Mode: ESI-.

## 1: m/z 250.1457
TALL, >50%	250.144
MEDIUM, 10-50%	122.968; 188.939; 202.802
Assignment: Composition C14H20NO3-; not identified further. A better scan would help confirm this. Observed at 487 s.

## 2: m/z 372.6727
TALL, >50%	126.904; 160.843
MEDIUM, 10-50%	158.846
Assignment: Likely inorganic or metal-containing ion. A better scan would help confirm this. Observed at 314 s.

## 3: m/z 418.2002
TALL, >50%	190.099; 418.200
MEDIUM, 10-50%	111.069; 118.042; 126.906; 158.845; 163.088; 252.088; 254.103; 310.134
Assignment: Best ion formula, uncertain: C22H24N7O2-. A better scan would help confirm this. Observed at 325 s.
Structure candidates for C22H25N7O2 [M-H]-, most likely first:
- Cn1cc(-c2[nH]c3cc(NC(=O)C(N)C4CCCCC4)cc4c3c2C=NNC4=O)cn1, p=0.24
- Cc1n[nH]c(C)c1Cc1c(C(=O)N2CCC(c3ccnc4ccnn34)CC2)noc1C, p=0.03
- not listed, p=0.73

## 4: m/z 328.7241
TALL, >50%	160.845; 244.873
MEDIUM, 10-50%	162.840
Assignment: Likely inorganic or metal-containing ion. A better scan would help confirm this. Observed at 299 s.

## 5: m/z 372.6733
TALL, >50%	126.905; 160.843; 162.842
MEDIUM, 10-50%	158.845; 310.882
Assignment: Likely inorganic or metal-containing ion. A better scan would help confirm this. Observed at 312 s.

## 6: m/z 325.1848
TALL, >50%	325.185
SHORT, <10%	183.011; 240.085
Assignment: [M-H]- of C18H30O3S; probably Dodecylbenzenesulfonic acid, CCCCCCCCCCCCc1ccc(S(=O)(=O)O)cc1 or a near isomer. Class: Benzene and substituted derivatives. A better scan would help confirm this. Observed at 428 s.
Structure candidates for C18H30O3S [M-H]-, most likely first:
- Dodecylbenzenesulfonic acid, CCCCCCCCCCCCc1ccc(S(=O)(=O)O)cc1, p=0.27
- 2-dodecylbenzenesulfonic acid, CCCCCCCCCCCCc1ccccc1S(=O)(=O)O, p=0.07
- 3-dodecylbenzenesulfonic acid, CCCCCCCCCCCCc1cccc(S(=O)(=O)O)c1, p=0.06
- 4-(10-methylundecyl)benzenesulfonic acid, CC(C)CCCCCCCCCc1ccc(S(=O)(=O)O)cc1, p=0.03
- not listed, p=0.57

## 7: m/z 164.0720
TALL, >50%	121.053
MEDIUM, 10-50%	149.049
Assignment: C9H10NO2-; most likely C9H11NO2 as [M-H]-. No structure assigned. Observed at 331 s.

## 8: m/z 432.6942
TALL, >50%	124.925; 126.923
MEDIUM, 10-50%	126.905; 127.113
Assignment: Likely inorganic or metal-containing ion. A better scan would help confirm this. Observed at 396 s.

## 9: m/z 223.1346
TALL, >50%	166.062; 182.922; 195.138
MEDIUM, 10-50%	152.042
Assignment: Composition C13H19O3-; not identified further. A better scan would help confirm this. Observed at 388 s.

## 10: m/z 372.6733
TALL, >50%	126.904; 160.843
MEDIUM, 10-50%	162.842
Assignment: Likely inorganic or metal-containing ion. A better scan would help confirm this. Observed at 321 s.

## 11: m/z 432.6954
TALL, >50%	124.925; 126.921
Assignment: Likely inorganic or metal-containing ion. A better scan would help confirm this. Observed at 399 s.

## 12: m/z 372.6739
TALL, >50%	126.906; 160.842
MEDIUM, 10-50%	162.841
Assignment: Likely inorganic or metal-containing ion. A better scan would help confirm this. Observed at 307 s.

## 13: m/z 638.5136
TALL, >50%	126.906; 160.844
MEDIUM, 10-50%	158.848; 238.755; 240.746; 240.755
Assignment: Likely inorganic or metal-containing ion. Observed at 481 s.

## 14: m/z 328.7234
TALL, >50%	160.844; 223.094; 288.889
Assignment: Likely inorganic or metal-containing ion. A better scan would help confirm this. Observed at 297 s.

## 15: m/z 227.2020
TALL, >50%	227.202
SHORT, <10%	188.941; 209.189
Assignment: Composition C14H27O2-; not identified further. A better scan would help confirm this. Observed at 478 s.

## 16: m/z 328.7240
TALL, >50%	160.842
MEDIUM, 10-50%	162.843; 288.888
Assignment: Likely inorganic or metal-containing ion. A better scan would help confirm this. Observed at 295 s.

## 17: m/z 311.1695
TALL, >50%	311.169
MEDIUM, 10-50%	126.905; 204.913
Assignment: Best ion formula, uncertain: C17H27O3S-. A better scan would help confirm this. Observed at 415 s.

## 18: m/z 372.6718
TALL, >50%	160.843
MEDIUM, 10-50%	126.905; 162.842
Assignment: Likely inorganic or metal-containing ion. A better scan would help confirm this. Observed at 319 s.

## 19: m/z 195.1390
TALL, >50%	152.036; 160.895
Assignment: Composition C12H19O2-; not identified further. A better scan would help confirm this. Much of the strong signal is not assigned to this ion. Observed at 362 s.

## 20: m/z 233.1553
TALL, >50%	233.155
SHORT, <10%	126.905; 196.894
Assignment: Composition C15H21O2-; not identified further. A better scan would help confirm this. Observed at 474 s.

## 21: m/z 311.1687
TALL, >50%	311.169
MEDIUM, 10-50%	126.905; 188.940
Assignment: Composition C17H27O3S-; not identified further. A better scan would help confirm this. Observed at 414 s.

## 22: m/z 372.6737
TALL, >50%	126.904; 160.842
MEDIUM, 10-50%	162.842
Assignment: Likely inorganic or metal-containing ion. A better scan would help confirm this. Observed at 306 s.

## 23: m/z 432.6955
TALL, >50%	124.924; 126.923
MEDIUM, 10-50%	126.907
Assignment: Likely inorganic or metal-containing ion. A better scan would help confirm this. Observed at 394 s.

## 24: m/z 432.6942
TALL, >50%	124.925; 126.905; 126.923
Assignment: Likely inorganic or metal-containing ion. A better scan would help confirm this. Observed at 397 s.

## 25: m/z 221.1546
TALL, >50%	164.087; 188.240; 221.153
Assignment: Best ion formula, uncertain: C14H21O2-. A better scan would help confirm this. Observed at 328 s.

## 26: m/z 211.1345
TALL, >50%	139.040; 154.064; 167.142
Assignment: C12H19O3-; most likely C12H20O3 as [M-H]-. No structure assigned. Observed at 408 s.
Structure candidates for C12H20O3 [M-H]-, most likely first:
- 3,4-ditert-butyloxolane-2,5-dione, CC(C)(C)C1C(=O)OC(=O)C1C(C)(C)C, p=0.13
- not listed, p=0.87

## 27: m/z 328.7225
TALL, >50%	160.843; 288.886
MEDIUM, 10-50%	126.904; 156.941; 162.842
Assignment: Likely inorganic or metal-containing ion. Observed at 294 s.

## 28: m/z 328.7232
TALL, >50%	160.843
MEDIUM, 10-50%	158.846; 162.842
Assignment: Likely inorganic or metal-containing ion. A better scan would help confirm this. Observed at 298 s.

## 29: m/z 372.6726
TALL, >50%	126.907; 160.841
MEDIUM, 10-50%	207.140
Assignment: Likely inorganic or metal-containing ion. Observed at 309 s.

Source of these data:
Organism or sample type: Asparagopsis taxiformis
Acquired on: Bruker timsTOF
Study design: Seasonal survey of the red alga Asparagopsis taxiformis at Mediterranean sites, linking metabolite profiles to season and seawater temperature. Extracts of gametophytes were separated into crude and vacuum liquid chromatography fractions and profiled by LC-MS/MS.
Sampling year: 2023
Material: gametophyte thalli
Time: Winter
This injection: month: 2; chromatography: Reversed phase; Phenomenex Kinetex C18 (50 x 2.1mm,1.7um)
Title: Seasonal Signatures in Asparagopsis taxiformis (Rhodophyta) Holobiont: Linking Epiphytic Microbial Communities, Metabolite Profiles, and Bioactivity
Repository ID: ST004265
